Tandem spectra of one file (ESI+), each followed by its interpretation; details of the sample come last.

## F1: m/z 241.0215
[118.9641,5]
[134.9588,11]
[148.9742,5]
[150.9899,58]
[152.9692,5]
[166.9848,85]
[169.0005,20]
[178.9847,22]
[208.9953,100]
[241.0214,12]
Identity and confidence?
Mass differences fit CH4O to 208.9953. Formula candidates: C5H10N2O7P+ (score 0.33, explains 79%). RT = 50 s

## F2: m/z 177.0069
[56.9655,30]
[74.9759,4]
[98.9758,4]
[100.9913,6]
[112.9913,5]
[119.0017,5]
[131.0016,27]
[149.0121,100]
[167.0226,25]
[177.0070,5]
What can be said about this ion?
Probably not a sample metabolite as such: calcium adduct ion, CaC4H9O5+. RT = 55 s

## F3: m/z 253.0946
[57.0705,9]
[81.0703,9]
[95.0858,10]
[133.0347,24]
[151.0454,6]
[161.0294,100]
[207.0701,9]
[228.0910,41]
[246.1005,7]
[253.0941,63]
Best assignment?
Small ions: 95.0858 C7H11+, 81.0703 C6H9+, 57.0705 C4H9+. RT = 54 s

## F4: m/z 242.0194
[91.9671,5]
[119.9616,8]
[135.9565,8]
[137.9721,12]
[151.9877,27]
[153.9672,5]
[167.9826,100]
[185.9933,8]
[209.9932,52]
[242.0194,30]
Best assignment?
Reads as inorganic or metal-containing ion. RT = 49 s

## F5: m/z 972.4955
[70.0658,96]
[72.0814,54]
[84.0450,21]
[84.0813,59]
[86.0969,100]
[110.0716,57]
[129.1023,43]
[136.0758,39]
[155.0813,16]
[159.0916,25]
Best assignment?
Small ions: 110.0716 C5H8N3+, 86.0969 C5H12N+, 84.0813 C5H10N+, 72.0814 C4H10N+, 70.0658 C4H8N+. RT = 45 s

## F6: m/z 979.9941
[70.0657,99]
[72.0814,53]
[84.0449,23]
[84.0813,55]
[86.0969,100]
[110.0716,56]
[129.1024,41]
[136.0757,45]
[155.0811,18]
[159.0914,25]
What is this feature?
Small ions: 110.0716 C5H8N3+, 86.0969 C5H12N+, 84.0813 C5H10N+, 72.0814 C4H10N+, 70.0657 C4H8N+. RT = 60 s

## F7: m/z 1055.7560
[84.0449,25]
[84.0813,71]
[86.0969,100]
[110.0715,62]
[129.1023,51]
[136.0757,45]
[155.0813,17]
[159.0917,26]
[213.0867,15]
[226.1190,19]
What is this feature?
Small ions: 110.0715 C5H8N3+, 86.0969 C5H12N+, 84.0813 C5H10N+, 84.0449 C4H6NO+. RT = 58 s

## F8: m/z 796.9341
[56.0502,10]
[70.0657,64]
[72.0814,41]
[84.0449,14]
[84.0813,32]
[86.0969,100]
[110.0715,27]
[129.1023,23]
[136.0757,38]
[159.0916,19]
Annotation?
Small ions: 110.0715 C5H8N3+, 86.0969 C5H12N+, 84.0813 C5H10N+, 72.0814 C4H10N+, 70.0657 C4H8N+. RT = 49 s

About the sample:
MS platform: Q Exactive HF
Study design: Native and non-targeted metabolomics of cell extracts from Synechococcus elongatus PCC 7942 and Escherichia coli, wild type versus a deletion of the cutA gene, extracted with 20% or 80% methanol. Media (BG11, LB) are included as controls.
This injection: run type: blank
Project: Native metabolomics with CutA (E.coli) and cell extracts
Keywords: Native metabolomics, CutA
Repository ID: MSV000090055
